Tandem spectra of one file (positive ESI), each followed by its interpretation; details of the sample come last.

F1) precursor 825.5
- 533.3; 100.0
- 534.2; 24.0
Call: Best ion formula, uncertain: C45H70NaO12+. Eluted at 51.3 min. Energy setting: 35.
Candidates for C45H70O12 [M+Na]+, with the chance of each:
arabidopside B, CCC=CCC1C(=O)C=CC1CCCCCCCC(=O)OCC(COC1OC(CO)C(O)C(O)C1O)OC(=O)CCCCCCCC1C=CC(=O)C1CC=CCC (0.34)
other (0.66)

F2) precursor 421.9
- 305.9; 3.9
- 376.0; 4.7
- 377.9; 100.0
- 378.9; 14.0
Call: Likely inorganic or metal-containing ion. Eluted at 55.3 min. Energy setting: 35.

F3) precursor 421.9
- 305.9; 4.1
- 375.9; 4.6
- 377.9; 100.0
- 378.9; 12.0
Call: Likely inorganic or metal-containing ion. Eluted at 55.3 min. Energy setting: 35.

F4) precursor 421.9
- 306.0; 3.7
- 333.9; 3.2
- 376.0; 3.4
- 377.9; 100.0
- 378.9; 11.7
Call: Likely inorganic or metal-containing ion. Eluted at 55.4 min. Energy setting: 35.

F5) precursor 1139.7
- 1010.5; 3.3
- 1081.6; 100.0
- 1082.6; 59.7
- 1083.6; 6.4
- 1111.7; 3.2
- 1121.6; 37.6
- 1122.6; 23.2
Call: Tentatively Aureobasidin A, CCC(C)C1NC(=O)C2CCCN2C(=O)C(Cc2ccccc2)N(C)C(=O)C(Cc2ccccc2)NC(=O)C(C(C)C)N(C)C(=O)C(C(C)CC)OC(=O)C(C(C)(C)O)N(C)C(=O)C(CC(C)C)NC(=O)C(C(C)C)N(C)C1=O or a related isomer (C60H92N8O11, [M+K]+). This ion alone may not settle the call. Eluted at 55.5 min. Energy setting: 35.

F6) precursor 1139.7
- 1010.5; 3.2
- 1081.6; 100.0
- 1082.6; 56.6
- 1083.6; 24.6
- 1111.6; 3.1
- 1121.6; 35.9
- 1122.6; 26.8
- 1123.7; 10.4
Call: Best ion formula, uncertain: C60H92KN8O11+. This ion alone may not settle the call. Eluted at 55.6 min. Energy setting: 35.

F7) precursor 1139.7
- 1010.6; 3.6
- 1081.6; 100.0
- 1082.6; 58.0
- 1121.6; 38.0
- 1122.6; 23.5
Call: Tentatively Aureobasidin A, CCC(C)C1NC(=O)C2CCCN2C(=O)C(Cc2ccccc2)N(C)C(=O)C(Cc2ccccc2)NC(=O)C(C(C)C)N(C)C(=O)C(C(C)CC)OC(=O)C(C(C)(C)O)N(C)C(=O)C(CC(C)C)NC(=O)C(C(C)C)N(C)C1=O or a related isomer (C60H92N8O11, [M+K]+). This ion alone may not settle the call. Eluted at 55.6 min. Energy setting: 35.

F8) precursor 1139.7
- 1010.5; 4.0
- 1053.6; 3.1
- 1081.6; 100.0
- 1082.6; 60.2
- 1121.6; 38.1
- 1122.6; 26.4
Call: Best ion formula, uncertain: C60H92KN8O11+. This ion alone may not settle the call. Eluted at 55.6 min. Energy setting: 35.

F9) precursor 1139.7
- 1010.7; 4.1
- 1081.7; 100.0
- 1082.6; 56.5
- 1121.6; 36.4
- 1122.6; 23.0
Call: Best ion formula, uncertain: C60H92KN8O11+. This ion alone may not settle the call. Eluted at 55.6 min. Energy setting: 35.

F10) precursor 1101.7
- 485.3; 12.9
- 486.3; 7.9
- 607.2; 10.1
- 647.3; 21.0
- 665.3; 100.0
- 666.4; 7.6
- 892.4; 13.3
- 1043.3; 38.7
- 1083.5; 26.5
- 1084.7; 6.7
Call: Tentatively Aureobasidin A, CCC(C)C1NC(=O)C2CCCN2C(=O)C(Cc2ccccc2)N(C)C(=O)C(Cc2ccccc2)NC(=O)C(C(C)C)N(C)C(=O)C(C(C)CC)OC(=O)C(C(C)(C)O)N(C)C(=O)C(CC(C)C)NC(=O)C(C(C)C)N(C)C1=O or a related isomer (C60H92N8O11, [M+H]+). This scan alone may not settle the call. Eluted at 55.7 min. Energy setting: 35.
Candidates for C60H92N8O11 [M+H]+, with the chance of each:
Aureobasidin A, CCC(C)C1NC(=O)C2CCCN2C(=O)C(Cc2ccccc2)N(C)C(=O)C(Cc2ccccc2)NC(=O)C(C(C)C)N(C)C(=O)C(C(C)CC)OC(=O)C(C(C)(C)O)N(C)C(=O)C(CC(C)C)NC(=O)C(C(C)C)N(C)C1=O (0.52)
CCC(C)C1OC(=O)C(C(C)(C)O)N(C)C(=O)C(CC(C)C)NC(=O)C(C(C)C)N(C)C(=O)C(CC(C)C)NC(=O)C2CCCN2C(=O)C(Cc2ccccc2)N(C)C(=O)C(Cc2ccccc2)NC(=O)C(C(C)C)N(C)C1=O (0.03)
other (0.45)

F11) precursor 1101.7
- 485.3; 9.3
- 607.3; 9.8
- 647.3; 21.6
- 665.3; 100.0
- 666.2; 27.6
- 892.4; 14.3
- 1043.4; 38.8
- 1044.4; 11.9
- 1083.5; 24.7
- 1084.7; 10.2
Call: Tentatively Aureobasidin A, CCC(C)C1NC(=O)C2CCCN2C(=O)C(Cc2ccccc2)N(C)C(=O)C(Cc2ccccc2)NC(=O)C(C(C)C)N(C)C(=O)C(C(C)CC)OC(=O)C(C(C)(C)O)N(C)C(=O)C(CC(C)C)NC(=O)C(C(C)C)N(C)C1=O or a related isomer (C60H92N8O11, [M+H]+). This scan alone may not settle the call. Eluted at 55.8 min. Energy setting: 35.
Candidates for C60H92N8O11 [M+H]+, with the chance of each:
Aureobasidin A, CCC(C)C1NC(=O)C2CCCN2C(=O)C(Cc2ccccc2)N(C)C(=O)C(Cc2ccccc2)NC(=O)C(C(C)C)N(C)C(=O)C(C(C)CC)OC(=O)C(C(C)(C)O)N(C)C(=O)C(CC(C)C)NC(=O)C(C(C)C)N(C)C1=O (0.52)
CCC(C)C1OC(=O)C(C(C)(C)O)N(C)C(=O)C(CC(C)C)NC(=O)C(C(C)C)N(C)C(=O)C(CC(C)C)NC(=O)C2CCCN2C(=O)C(Cc2ccccc2)N(C)C(=O)C(Cc2ccccc2)NC(=O)C(C(C)C)N(C)C1=O (0.03)
other (0.45)

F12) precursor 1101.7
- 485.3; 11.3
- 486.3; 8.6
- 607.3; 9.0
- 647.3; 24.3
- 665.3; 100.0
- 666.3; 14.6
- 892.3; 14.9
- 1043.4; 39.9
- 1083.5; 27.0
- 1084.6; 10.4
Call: Tentatively Aureobasidin A, CCC(C)C1NC(=O)C2CCCN2C(=O)C(Cc2ccccc2)N(C)C(=O)C(Cc2ccccc2)NC(=O)C(C(C)C)N(C)C(=O)C(C(C)CC)OC(=O)C(C(C)(C)O)N(C)C(=O)C(CC(C)C)NC(=O)C(C(C)C)N(C)C1=O or a related isomer (C60H92N8O11, [M+H]+). Eluted at 56.7 min. Energy setting: 35.
Candidates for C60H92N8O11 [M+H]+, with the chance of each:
Aureobasidin A, CCC(C)C1NC(=O)C2CCCN2C(=O)C(Cc2ccccc2)N(C)C(=O)C(Cc2ccccc2)NC(=O)C(C(C)C)N(C)C(=O)C(C(C)CC)OC(=O)C(C(C)(C)O)N(C)C(=O)C(CC(C)C)NC(=O)C(C(C)C)N(C)C1=O (0.56)
other (0.44)

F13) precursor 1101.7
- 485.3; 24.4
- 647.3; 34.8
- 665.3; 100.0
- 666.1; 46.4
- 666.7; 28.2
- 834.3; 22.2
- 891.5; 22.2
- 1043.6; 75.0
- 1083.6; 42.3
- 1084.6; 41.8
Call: Tentatively Aureobasidin A, CCC(C)C1NC(=O)C2CCCN2C(=O)C(Cc2ccccc2)N(C)C(=O)C(Cc2ccccc2)NC(=O)C(C(C)C)N(C)C(=O)C(C(C)CC)OC(=O)C(C(C)(C)O)N(C)C(=O)C(CC(C)C)NC(=O)C(C(C)C)N(C)C1=O or a related isomer (C60H92N8O11, [M+H]+). This scan alone may not settle the call. Eluted at 56.7 min. Energy setting: 35.
Candidates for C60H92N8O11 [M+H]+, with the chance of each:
Aureobasidin A, CCC(C)C1NC(=O)C2CCCN2C(=O)C(Cc2ccccc2)N(C)C(=O)C(Cc2ccccc2)NC(=O)C(C(C)C)N(C)C(=O)C(C(C)CC)OC(=O)C(C(C)(C)O)N(C)C(=O)C(CC(C)C)NC(=O)C(C(C)C)N(C)C1=O (0.52)
CCC(C)C1OC(=O)C(C(C)(C)O)N(C)C(=O)C(CC(C)C)NC(=O)C(C(C)C)N(C)C(=O)C(CC(C)C)NC(=O)C2CCCN2C(=O)C(Cc2ccccc2)N(C)C(=O)C(Cc2ccccc2)NC(=O)C(C(C)C)N(C)C1=O (0.04)
other (0.44)

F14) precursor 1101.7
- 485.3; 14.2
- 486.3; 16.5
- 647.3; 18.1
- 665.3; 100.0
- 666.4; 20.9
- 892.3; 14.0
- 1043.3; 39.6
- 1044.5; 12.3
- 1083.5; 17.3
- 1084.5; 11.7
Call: Tentatively Aureobasidin A, CCC(C)C1NC(=O)C2CCCN2C(=O)C(Cc2ccccc2)N(C)C(=O)C(Cc2ccccc2)NC(=O)C(C(C)C)N(C)C(=O)C(C(C)CC)OC(=O)C(C(C)(C)O)N(C)C(=O)C(CC(C)C)NC(=O)C(C(C)C)N(C)C1=O or a related isomer (C60H92N8O11, [M+H]+). This scan alone may not settle the call. Eluted at 56.8 min. Energy setting: 35.
Candidates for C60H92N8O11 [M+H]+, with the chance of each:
Aureobasidin A, CCC(C)C1NC(=O)C2CCCN2C(=O)C(Cc2ccccc2)N(C)C(=O)C(Cc2ccccc2)NC(=O)C(C(C)C)N(C)C(=O)C(C(C)CC)OC(=O)C(C(C)(C)O)N(C)C(=O)C(CC(C)C)NC(=O)C(C(C)C)N(C)C1=O (0.52)
CCC(C)C1OC(=O)C(C(C)(C)O)N(C)C(=O)C(CC(C)C)NC(=O)C(C(C)C)N(C)C(=O)C(CC(C)C)NC(=O)C2CCCN2C(=O)C(Cc2ccccc2)N(C)C(=O)C(Cc2ccccc2)NC(=O)C(C(C)C)N(C)C1=O (0.04)
other (0.44)

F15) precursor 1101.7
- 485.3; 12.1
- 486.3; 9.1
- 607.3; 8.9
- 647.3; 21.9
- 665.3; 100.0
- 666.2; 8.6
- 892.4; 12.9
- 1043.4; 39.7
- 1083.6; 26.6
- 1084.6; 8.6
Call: Tentatively Aureobasidin A, CCC(C)C1NC(=O)C2CCCN2C(=O)C(Cc2ccccc2)N(C)C(=O)C(Cc2ccccc2)NC(=O)C(C(C)C)N(C)C(=O)C(C(C)CC)OC(=O)C(C(C)(C)O)N(C)C(=O)C(CC(C)C)NC(=O)C(C(C)C)N(C)C1=O or a related isomer (C60H92N8O11, [M+H]+). This scan alone may not settle the call. Eluted at 56.8 min. Energy setting: 35.
Candidates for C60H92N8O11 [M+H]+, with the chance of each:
Aureobasidin A, CCC(C)C1NC(=O)C2CCCN2C(=O)C(Cc2ccccc2)N(C)C(=O)C(Cc2ccccc2)NC(=O)C(C(C)C)N(C)C(=O)C(C(C)CC)OC(=O)C(C(C)(C)O)N(C)C(=O)C(CC(C)C)NC(=O)C(C(C)C)N(C)C1=O (0.52)
CCC(C)C1OC(=O)C(C(C)(C)O)N(C)C(=O)C(CC(C)C)NC(=O)C(C(C)C)N(C)C(=O)C(CC(C)C)NC(=O)C2CCCN2C(=O)C(Cc2ccccc2)N(C)C(=O)C(Cc2ccccc2)NC(=O)C(C(C)C)N(C)C1=O (0.04)
other (0.44)

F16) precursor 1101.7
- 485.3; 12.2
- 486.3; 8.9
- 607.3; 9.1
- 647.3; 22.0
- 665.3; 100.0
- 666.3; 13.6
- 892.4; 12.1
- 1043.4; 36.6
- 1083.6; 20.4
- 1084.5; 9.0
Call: Tentatively Aureobasidin A, CCC(C)C1NC(=O)C2CCCN2C(=O)C(Cc2ccccc2)N(C)C(=O)C(Cc2ccccc2)NC(=O)C(C(C)C)N(C)C(=O)C(C(C)CC)OC(=O)C(C(C)(C)O)N(C)C(=O)C(CC(C)C)NC(=O)C(C(C)C)N(C)C1=O or a related isomer (C60H92N8O11, [M+H]+). This scan alone may not settle the call. Eluted at 56.8 min. Energy setting: 35.
Candidates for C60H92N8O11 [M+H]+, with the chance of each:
Aureobasidin A, CCC(C)C1NC(=O)C2CCCN2C(=O)C(Cc2ccccc2)N(C)C(=O)C(Cc2ccccc2)NC(=O)C(C(C)C)N(C)C(=O)C(C(C)CC)OC(=O)C(C(C)(C)O)N(C)C(=O)C(CC(C)C)NC(=O)C(C(C)C)N(C)C1=O (0.52)
CCC(C)C1OC(=O)C(C(C)(C)O)N(C)C(=O)C(CC(C)C)NC(=O)C(C(C)C)N(C)C(=O)C(CC(C)C)NC(=O)C2CCCN2C(=O)C(Cc2ccccc2)N(C)C(=O)C(Cc2ccccc2)NC(=O)C(C(C)C)N(C)C1=O (0.04)
other (0.44)

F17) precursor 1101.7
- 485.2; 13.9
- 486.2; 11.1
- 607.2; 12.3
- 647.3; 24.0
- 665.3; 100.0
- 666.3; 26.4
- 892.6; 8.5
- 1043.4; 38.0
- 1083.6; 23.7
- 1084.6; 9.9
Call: Tentatively Aureobasidin A, CCC(C)C1NC(=O)C2CCCN2C(=O)C(Cc2ccccc2)N(C)C(=O)C(Cc2ccccc2)NC(=O)C(C(C)C)N(C)C(=O)C(C(C)CC)OC(=O)C(C(C)(C)O)N(C)C(=O)C(CC(C)C)NC(=O)C(C(C)C)N(C)C1=O or a related isomer (C60H92N8O11, [M+H]+). This scan alone may not settle the call. Eluted at 56.9 min. Energy setting: 35.
Candidates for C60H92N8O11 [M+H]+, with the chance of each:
Aureobasidin A, CCC(C)C1NC(=O)C2CCCN2C(=O)C(Cc2ccccc2)N(C)C(=O)C(Cc2ccccc2)NC(=O)C(C(C)C)N(C)C(=O)C(C(C)CC)OC(=O)C(C(C)(C)O)N(C)C(=O)C(CC(C)C)NC(=O)C(C(C)C)N(C)C1=O (0.52)
CCC(C)C1OC(=O)C(C(C)(C)O)N(C)C(=O)C(CC(C)C)NC(=O)C(C(C)C)N(C)C(=O)C(CC(C)C)NC(=O)C2CCCN2C(=O)C(Cc2ccccc2)N(C)C(=O)C(Cc2ccccc2)NC(=O)C(C(C)C)N(C)C1=O (0.04)
other (0.44)

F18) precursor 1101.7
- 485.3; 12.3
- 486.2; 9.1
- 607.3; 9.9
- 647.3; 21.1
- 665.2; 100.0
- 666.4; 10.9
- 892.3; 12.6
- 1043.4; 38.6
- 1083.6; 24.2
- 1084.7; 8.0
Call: Tentatively Aureobasidin A, CCC(C)C1NC(=O)C2CCCN2C(=O)C(Cc2ccccc2)N(C)C(=O)C(Cc2ccccc2)NC(=O)C(C(C)C)N(C)C(=O)C(C(C)CC)OC(=O)C(C(C)(C)O)N(C)C(=O)C(CC(C)C)NC(=O)C(C(C)C)N(C)C1=O or a related isomer (C60H92N8O11, [M+H]+). This scan alone may not settle the call. Eluted at 56.9 min. Energy setting: 35.
Candidates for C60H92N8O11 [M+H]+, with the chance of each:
Aureobasidin A, CCC(C)C1NC(=O)C2CCCN2C(=O)C(Cc2ccccc2)N(C)C(=O)C(Cc2ccccc2)NC(=O)C(C(C)C)N(C)C(=O)C(C(C)CC)OC(=O)C(C(C)(C)O)N(C)C(=O)C(CC(C)C)NC(=O)C(C(C)C)N(C)C1=O (0.52)
CCC(C)C1OC(=O)C(C(C)(C)O)N(C)C(=O)C(CC(C)C)NC(=O)C(C(C)C)N(C)C(=O)C(CC(C)C)NC(=O)C2CCCN2C(=O)C(Cc2ccccc2)N(C)C(=O)C(Cc2ccccc2)NC(=O)C(C(C)C)N(C)C1=O (0.04)
other (0.44)

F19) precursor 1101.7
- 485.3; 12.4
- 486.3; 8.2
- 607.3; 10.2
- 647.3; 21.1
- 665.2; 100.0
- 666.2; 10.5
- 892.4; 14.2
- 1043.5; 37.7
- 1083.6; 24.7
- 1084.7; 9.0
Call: Tentatively Aureobasidin A, CCC(C)C1NC(=O)C2CCCN2C(=O)C(Cc2ccccc2)N(C)C(=O)C(Cc2ccccc2)NC(=O)C(C(C)C)N(C)C(=O)C(C(C)CC)OC(=O)C(C(C)(C)O)N(C)C(=O)C(CC(C)C)NC(=O)C(C(C)C)N(C)C1=O or a related isomer (C60H92N8O11, [M+H]+). This scan alone may not settle the call. Eluted at 57.0 min. Energy setting: 35.
Candidates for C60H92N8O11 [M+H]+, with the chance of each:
Aureobasidin A, CCC(C)C1NC(=O)C2CCCN2C(=O)C(Cc2ccccc2)N(C)C(=O)C(Cc2ccccc2)NC(=O)C(C(C)C)N(C)C(=O)C(C(C)CC)OC(=O)C(C(C)(C)O)N(C)C(=O)C(CC(C)C)NC(=O)C(C(C)C)N(C)C1=O (0.52)
CCC(C)C1OC(=O)C(C(C)(C)O)N(C)C(=O)C(CC(C)C)NC(=O)C(C(C)C)N(C)C(=O)C(CC(C)C)NC(=O)C2CCCN2C(=O)C(Cc2ccccc2)N(C)C(=O)C(Cc2ccccc2)NC(=O)C(C(C)C)N(C)C1=O (0.04)
other (0.44)

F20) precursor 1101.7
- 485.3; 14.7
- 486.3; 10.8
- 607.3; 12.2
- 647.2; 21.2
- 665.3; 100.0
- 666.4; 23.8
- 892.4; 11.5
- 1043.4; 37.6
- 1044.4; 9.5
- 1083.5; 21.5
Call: Tentatively Aureobasidin A, CCC(C)C1NC(=O)C2CCCN2C(=O)C(Cc2ccccc2)N(C)C(=O)C(Cc2ccccc2)NC(=O)C(C(C)C)N(C)C(=O)C(C(C)CC)OC(=O)C(C(C)(C)O)N(C)C(=O)C(CC(C)C)NC(=O)C(C(C)C)N(C)C1=O or a related isomer (C60H92N8O11, [M+H]+). This scan alone may not settle the call. Eluted at 57.0 min. Energy setting: 35.
Candidates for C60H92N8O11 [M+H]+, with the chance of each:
Aureobasidin A, CCC(C)C1NC(=O)C2CCCN2C(=O)C(Cc2ccccc2)N(C)C(=O)C(Cc2ccccc2)NC(=O)C(C(C)C)N(C)C(=O)C(C(C)CC)OC(=O)C(C(C)(C)O)N(C)C(=O)C(CC(C)C)NC(=O)C(C(C)C)N(C)C1=O (0.52)
CCC(C)C1OC(=O)C(C(C)(C)O)N(C)C(=O)C(CC(C)C)NC(=O)C(C(C)C)N(C)C(=O)C(CC(C)C)NC(=O)C2CCCN2C(=O)C(Cc2ccccc2)N(C)C(=O)C(Cc2ccccc2)NC(=O)C(C(C)C)N(C)C1=O (0.04)
other (0.44)

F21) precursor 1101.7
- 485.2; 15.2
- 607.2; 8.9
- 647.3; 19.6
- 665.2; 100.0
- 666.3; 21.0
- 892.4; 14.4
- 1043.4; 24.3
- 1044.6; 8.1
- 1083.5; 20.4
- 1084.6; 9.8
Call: Tentatively Aureobasidin A, CCC(C)C1NC(=O)C2CCCN2C(=O)C(Cc2ccccc2)N(C)C(=O)C(Cc2ccccc2)NC(=O)C(C(C)C)N(C)C(=O)C(C(C)CC)OC(=O)C(C(C)(C)O)N(C)C(=O)C(CC(C)C)NC(=O)C(C(C)C)N(C)C1=O or a related isomer (C60H92N8O11, [M+H]+). Eluted at 57.0 min. Energy setting: 35.
Candidates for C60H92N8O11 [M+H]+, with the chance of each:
Aureobasidin A, CCC(C)C1NC(=O)C2CCCN2C(=O)C(Cc2ccccc2)N(C)C(=O)C(Cc2ccccc2)NC(=O)C(C(C)C)N(C)C(=O)C(C(C)CC)OC(=O)C(C(C)(C)O)N(C)C(=O)C(CC(C)C)NC(=O)C(C(C)C)N(C)C1=O (0.56)
other (0.44)

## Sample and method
Listed for the study as a whole: Arabidopsis thaliana, blank sample
Mass spectrometer: LTQ-FT (Thermo Fisher Scientific)
Run details: ecotype: Col-0; tissue: leaf; organism: Arabidopsis thaliana
Project: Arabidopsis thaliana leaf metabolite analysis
